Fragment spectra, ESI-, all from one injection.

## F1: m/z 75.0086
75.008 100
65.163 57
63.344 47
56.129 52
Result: Composition C2H3O3-; not identified further. May be an in-source fragment. Much of the strong signal is not assigned to this ion. RT 5.9 min. CE 35.

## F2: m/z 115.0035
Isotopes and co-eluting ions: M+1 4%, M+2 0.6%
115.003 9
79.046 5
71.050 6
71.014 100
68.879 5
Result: Ion C4H3O4-, likely [M-H]- of C4H4O4; structure open. Estimated probability 0.73. RT 5.9 min. CE 35.
Candidates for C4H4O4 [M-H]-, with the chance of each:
- Fumaric acid, O=C(O)C=CC(=O)O (0.26)
- something else (0.74)
Annotated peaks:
- 71.014 C3H3O2- loss of CO2
- 115.003 precursor

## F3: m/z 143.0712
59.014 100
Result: Composition C7H11O3-; not identified further. This scan alone may not settle the call. Estimated probability 0.92. The spectrum may be mixed. RT 5.9 min. CE 35.
Annotated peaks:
- 59.014 C2H3O2- loss of C5H8O

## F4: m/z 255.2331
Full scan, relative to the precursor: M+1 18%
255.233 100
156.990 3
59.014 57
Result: Ion C16H31O2-, likely [M-H]- of C16H32O2; structure open. Estimated probability 0.83. RT 5.9 min. CE 35.
Candidates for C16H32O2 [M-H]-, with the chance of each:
- tetradecan-2-yl acetate, CCCCCCCCCCCCC(C)OC(C)=O (0.07)
- Tetradecyl acetate, CCCCCCCCCCCCCCOC(C)=O (0.06)
- tetradecan-6-yl acetate, CCCCCCCCC(CCCCC)OC(C)=O (0.05)
- tetradecan-7-yl acetate, CCCCCCCC(CCCCCC)OC(C)=O (0.04)
- something else (0.78)
Annotated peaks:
- 59.014 C2H3O2-
- 255.233 precursor

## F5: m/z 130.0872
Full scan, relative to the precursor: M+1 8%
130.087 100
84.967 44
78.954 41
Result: Composition C6H12NO2-; not identified further. May be an in-source fragment. RT 5.9 min. CE 35.

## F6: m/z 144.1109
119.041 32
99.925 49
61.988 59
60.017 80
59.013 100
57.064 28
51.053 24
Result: Tentative composition C8H15O2-. What was isolated is the M+1 isotope of that ion. RT 5.8 min. CE 35.

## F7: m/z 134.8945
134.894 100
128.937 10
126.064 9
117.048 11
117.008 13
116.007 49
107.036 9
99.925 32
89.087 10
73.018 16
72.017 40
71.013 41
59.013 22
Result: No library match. No confident formula. The spectrum may be mixed. RT 5.9 min. CE 35.

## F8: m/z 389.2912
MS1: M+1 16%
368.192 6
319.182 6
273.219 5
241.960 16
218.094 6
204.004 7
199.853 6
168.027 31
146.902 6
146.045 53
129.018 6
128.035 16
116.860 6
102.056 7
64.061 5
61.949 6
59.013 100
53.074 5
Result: Composition C21H41O6-; not identified further. This scan alone may not settle the call. Much of the strong signal is not assigned to this ion. RT 5.9 min. CE 35.

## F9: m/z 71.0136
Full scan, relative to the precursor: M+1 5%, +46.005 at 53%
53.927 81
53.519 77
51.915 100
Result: Tentative composition C3H3O2-. May be an in-source fragment. Much of the strong signal is not assigned to this ion. RT 5.9 min. CE 35.

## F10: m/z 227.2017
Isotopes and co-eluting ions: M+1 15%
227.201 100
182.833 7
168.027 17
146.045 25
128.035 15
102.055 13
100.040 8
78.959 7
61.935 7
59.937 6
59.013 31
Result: Ion C14H27O2-, likely [M-H]- of C14H28O2; structure open. RT 5.9 min. CE 35.

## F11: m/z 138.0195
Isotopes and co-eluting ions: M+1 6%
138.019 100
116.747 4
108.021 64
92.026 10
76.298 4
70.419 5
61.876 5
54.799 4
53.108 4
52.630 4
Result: Ion C6H4NO3-, likely [M-H]- of C6H5NO3; structure open. RT 5.9 min. CE 35.

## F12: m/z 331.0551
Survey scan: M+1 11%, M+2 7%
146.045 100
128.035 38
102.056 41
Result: Tentative composition C8H16N2O10P-. This ion alone may not settle the call. Estimated probability 0.75. RT 5.9 min. CE 35.
Annotated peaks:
- 102.056 C4H8NO2-
- 128.035 C5H6NO3-
- 146.045 C5H8NO4-

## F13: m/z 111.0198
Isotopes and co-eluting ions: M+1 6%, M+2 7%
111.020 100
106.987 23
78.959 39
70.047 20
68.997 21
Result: Likely inorganic or metal-containing ion. This scan alone may not settle the call. Estimated probability 0.78. RT 5.9 min. CE 35.

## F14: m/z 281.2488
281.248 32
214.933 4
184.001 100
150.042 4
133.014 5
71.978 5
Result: Tentative composition C18H33O2-. Much of the strong signal is not assigned to this ion. The spectrum may be mixed. RT 5.9 min. CE 35.

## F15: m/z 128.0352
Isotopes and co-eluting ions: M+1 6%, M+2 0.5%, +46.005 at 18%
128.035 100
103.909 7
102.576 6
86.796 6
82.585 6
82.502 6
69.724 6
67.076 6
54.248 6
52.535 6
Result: Composition C5H6NO3-; not identified further. This ion alone may not settle the call. RT 5.9 min. CE 35.

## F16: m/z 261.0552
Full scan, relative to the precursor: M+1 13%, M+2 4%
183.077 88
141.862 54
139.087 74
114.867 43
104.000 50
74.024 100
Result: Tentative composition C9H13N2O5S-. This scan alone may not settle the call. Estimated probability 0.85. RT 5.8 min. CE 35.
Annotated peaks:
- 74.024 C2H4NO2-
- 139.087 C7H11N2O-
- 183.077 C8H11N2O3- loss of CH2O2S

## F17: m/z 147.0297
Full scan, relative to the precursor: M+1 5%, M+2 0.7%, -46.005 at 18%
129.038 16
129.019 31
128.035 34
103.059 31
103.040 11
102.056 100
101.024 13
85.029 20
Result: Composition C5H7O5-; not identified further. Much of the strong signal is not assigned to this ion. RT 5.9 min. CE 35.

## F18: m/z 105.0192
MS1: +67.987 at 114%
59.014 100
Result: Composition C3H5O4-; not identified further. This scan alone may not settle the call. Estimated probability 0.98. RT 5.9 min. CE 35.
Annotated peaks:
- 59.014 C2H3O2- loss of CH2O2

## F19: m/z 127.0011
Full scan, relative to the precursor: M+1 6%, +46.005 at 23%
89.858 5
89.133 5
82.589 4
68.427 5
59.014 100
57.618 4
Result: Tentatively Glyceric acid, O=C(O)C(O)CO (C3H6O4, [M+Na-2H]-). This ion alone may not settle the call. Estimated probability 0.67. RT 5.8 min. CE 35.
Annotated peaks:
- 59.014 C2H3O2- loss of CHNaO2

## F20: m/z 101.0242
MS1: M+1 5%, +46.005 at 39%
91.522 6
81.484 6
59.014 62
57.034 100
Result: Composition C4H5O3-; not identified further. Estimated probability 1.00. RT 5.9 min. CE 35.
Annotated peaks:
- 57.034 C3H5O- loss of CO2
- 59.014 C2H3O2- loss of C2H2O

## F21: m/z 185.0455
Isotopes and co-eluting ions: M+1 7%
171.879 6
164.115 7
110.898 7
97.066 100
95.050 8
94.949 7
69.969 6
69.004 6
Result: Ion C8H9O5-, likely [M-H]- of C8H10O5; structure open. This scan alone may not settle the call. Estimated probability 0.89. RT 5.8 min. CE 35.
Candidates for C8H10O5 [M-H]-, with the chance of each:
- Endothall, O=C(O)C1C2CCC(O2)C1C(=O)O (0.37)
- 2-[(Z)-4-hydroxypent-3-en-2-ylidene]propanedioic acid, CC(O)=CC(C)=C(C(=O)O)C(=O)O (0.03)
- 4-hydroxycyclohexene-1,2-dicarboxylic acid, O=C(O)C1=C(C(=O)O)CC(O)CC1 (0.03)
- something else (0.57)
Annotated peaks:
- 95.050 C6H7O- loss of C2H2O4
- 97.066 C6H9O- loss of C2O4

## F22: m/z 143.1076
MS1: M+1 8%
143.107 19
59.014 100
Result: Ion C8H15O2-, likely [M-H]- of C8H16O2; structure open. This scan alone may not settle the call. Estimated probability 0.74. RT 5.9 min. CE 35.
Candidates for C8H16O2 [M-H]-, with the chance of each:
- Hexyl acetate, CCCCCCOC(C)=O (0.22)
- something else (0.78)
Annotated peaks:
- 59.014 C2H3O2- loss of C6H12
- 143.107 precursor

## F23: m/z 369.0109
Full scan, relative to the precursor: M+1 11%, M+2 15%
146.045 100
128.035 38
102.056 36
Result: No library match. No confident formula. RT 5.9 min. CE 35.

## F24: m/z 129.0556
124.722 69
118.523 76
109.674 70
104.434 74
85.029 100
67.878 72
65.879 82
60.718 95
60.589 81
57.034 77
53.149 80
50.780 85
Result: Composition C6H9O3-; not identified further. This scan alone may not settle the call. Much of the strong signal is not assigned to this ion. The spectrum may be mixed. RT 5.9 min. CE 35.

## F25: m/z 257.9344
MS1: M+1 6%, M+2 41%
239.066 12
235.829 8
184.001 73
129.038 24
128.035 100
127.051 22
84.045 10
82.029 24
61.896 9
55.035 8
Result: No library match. No confident formula. RT 5.9 min. CE 35.

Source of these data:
Organism: Vibrio cholerae
Instrument: Thermo Fusion Orbitrap
Strain: N16961 background
Method: hilic neg
Material: bacterial cells
Title: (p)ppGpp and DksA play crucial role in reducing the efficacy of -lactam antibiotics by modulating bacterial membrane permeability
